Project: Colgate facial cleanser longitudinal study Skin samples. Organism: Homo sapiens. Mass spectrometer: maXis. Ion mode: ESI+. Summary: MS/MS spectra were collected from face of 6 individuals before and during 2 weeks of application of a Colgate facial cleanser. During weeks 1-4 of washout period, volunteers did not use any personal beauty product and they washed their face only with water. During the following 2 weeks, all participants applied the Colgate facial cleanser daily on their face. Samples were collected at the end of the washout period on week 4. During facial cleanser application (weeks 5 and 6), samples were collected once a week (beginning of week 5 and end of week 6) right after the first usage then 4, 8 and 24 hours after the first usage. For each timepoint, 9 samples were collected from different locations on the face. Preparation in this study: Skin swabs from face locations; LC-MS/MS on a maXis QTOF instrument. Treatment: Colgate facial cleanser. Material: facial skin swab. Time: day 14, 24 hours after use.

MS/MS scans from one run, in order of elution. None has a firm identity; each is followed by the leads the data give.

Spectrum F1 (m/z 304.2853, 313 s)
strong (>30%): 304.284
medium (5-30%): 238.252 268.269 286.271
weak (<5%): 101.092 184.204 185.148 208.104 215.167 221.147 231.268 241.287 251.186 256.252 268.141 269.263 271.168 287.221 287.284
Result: Ion formula C17H38NO3+; adduct and structure open. A better scan would help confirm this.

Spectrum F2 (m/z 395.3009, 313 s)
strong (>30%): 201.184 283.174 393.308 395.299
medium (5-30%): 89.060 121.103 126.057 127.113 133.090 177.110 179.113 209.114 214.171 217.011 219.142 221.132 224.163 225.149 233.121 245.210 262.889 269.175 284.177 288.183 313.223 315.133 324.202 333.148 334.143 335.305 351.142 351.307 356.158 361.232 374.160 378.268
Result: Best ion formula, uncertain: C20H43O7+. A better scan would help confirm this.

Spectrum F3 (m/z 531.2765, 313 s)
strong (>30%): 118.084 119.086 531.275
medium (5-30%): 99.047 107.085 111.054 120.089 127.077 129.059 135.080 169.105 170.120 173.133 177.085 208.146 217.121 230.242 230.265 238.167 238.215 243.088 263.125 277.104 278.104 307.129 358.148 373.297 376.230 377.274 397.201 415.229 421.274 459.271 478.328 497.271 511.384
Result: Small ions: 173.133 C13H17+, 119.086 C9H11+.

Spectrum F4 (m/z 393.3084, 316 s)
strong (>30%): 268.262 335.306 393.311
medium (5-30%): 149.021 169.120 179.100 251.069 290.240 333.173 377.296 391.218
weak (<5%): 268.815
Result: Likely Myristamidopropyl betaine, CCCCCCCCCCCCCC(=O)NCCC[N+](C)(C)CC(=O)[O-] or a close isomer (C21H42N2O3, [M+Na]+). (p = 0.82).
Structure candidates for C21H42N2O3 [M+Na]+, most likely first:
  Myristamidopropyl betaine, CCCCCCCCCCCCCC(=O)NCCC[N+](C)(C)CC(=O)[O-]: 0.82
  other: 0.18
Peak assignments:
  m/z 393.311 precursor
  m/z 335.306 C21H39N2O+ loss of H3NaO2
  m/z 268.262 C17H34NO+
  m/z 169.120 C8H18NaO2+

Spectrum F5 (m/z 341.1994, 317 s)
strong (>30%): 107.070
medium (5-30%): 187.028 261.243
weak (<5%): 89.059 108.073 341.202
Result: [M+H]+ of C15H32O6S; a weak lead is 2-(2-undecoxyethoxy)ethyl hydrogen sulfate, CCCCCCCCCCCOCCOCCOS(=O)(=O)O or something close to it. Class: Organic sulfuric acids and derivatives. (p = 0.59).
Structure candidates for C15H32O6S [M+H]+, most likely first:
  2-(2-undecoxyethoxy)ethyl hydrogen sulfate, CCCCCCCCCCCOCCOCCOS(=O)(=O)O: 0.59
  other: 0.41
Peak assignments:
  m/z 341.202 precursor
  m/z 261.243 C15H33O3+ loss of SO3
  m/z 187.028 C4H11O6S+
  m/z 107.070 C4H11O3+

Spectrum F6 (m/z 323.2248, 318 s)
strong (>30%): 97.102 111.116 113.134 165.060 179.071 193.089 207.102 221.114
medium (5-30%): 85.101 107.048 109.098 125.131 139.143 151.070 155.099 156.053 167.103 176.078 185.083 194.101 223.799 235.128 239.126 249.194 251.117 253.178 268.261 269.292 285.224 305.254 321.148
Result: Small ions: 113.134 C8H17+, 111.116 C8H15+, 97.102 C7H13+, 85.101 C6H13+.

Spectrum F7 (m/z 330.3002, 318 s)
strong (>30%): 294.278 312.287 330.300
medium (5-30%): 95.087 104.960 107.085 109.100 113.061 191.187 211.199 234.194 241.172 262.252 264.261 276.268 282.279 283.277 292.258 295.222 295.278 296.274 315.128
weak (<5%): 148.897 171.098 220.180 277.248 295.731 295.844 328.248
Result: Ion formula C19H40NO3+; adduct and structure open.

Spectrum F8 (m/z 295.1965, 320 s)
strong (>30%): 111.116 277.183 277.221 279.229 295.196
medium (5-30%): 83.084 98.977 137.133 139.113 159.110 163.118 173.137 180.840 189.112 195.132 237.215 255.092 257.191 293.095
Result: Small ions: 111.116 C8H15+.

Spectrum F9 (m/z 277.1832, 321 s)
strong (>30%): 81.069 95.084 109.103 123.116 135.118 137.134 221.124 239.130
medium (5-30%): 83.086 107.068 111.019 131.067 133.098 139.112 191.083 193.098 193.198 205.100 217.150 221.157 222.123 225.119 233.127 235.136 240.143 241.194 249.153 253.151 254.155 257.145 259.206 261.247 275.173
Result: Losses from the precursor: C2H4 to 249.153, C3H6 to 235.136. Small ions: 83.086 C6H11+.

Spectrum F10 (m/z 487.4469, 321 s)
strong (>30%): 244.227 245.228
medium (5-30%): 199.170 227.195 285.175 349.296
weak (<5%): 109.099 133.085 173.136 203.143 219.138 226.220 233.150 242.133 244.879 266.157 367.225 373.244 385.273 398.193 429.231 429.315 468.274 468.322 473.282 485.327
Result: Ion formula C28H59N2O4+; adduct and structure open. A better scan would help confirm this. (p = 0.94).
Peak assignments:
  m/z 244.227 C14H30NO2+
  m/z 233.150 C10H21N2O4+
  m/z 199.170 C12H23O2+

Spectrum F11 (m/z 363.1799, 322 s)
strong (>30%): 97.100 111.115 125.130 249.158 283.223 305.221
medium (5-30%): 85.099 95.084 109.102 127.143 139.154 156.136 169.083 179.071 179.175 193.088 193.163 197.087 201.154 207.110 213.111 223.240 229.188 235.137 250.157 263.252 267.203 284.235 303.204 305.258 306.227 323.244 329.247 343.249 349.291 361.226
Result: Best ion formula, uncertain: C15H32NaO6S+. A better scan would help confirm this. Some main peaks are unassigned, so the spectrum may be mixed.

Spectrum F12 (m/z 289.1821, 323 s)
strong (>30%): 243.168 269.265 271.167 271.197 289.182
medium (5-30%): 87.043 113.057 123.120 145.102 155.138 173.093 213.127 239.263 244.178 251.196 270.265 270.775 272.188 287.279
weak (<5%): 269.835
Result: Small ions: 145.102 C11H13+, 87.043 C4H7O2+.

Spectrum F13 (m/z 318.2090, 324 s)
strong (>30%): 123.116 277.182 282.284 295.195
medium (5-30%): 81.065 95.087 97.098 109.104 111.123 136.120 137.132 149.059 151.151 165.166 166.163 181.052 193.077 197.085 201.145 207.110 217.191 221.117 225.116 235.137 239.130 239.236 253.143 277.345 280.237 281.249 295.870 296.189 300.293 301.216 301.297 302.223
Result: Best ion formula, uncertain: C16H32NO3S+. A better scan would help confirm this.

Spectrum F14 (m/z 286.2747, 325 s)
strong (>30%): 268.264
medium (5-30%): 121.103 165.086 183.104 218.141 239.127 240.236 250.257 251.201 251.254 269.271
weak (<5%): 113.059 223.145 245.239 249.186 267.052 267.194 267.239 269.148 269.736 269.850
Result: Ion formula C17H36NO2+; adduct and structure open. A better scan would help confirm this. (p = 0.97).
Peak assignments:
  m/z 268.264 C17H34NO+ loss of H2O

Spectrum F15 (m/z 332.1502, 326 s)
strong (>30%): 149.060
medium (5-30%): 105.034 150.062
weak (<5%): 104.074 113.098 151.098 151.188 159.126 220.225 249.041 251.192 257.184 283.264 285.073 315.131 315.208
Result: Likely formula C18H18O5 ([M+NH4]+, ion C18H22NO5+). A better scan would help confirm this. (p = 0.71).
Structure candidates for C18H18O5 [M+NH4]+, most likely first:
  Diethylene glycol dibenzoate, O=C(OCCOCCOC(=O)c1ccccc1)c1ccccc1: 0.32
  other: 0.68
Peak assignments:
  m/z 151.098 C6H15O4+
  m/z 149.060 C9H9O2+
  m/z 105.034 C7H5O+

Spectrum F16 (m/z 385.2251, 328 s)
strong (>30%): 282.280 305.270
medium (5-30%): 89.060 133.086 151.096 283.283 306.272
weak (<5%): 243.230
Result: [M+H]+ of C17H36O7S; a weak lead is 2-[2-(2-undecoxyethoxy)ethoxy]ethyl hydrogen sulfate, CCCCCCCCCCCOCCOCCOCCOS(=O)(=O)O or something close to it. Class: Organic sulfuric acids and derivatives. (p = 0.61).
Structure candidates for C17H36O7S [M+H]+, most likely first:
  2-[2-(2-undecoxyethoxy)ethoxy]ethyl hydrogen sulfate, CCCCCCCCCCCOCCOCCOCCOS(=O)(=O)O: 0.61
  other: 0.39
Peak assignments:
  m/z 305.270 C17H37O4+ loss of SO3
  m/z 151.096 C6H15O4+
  m/z 133.086 C6H13O3+
  m/z 89.060 C4H9O2+
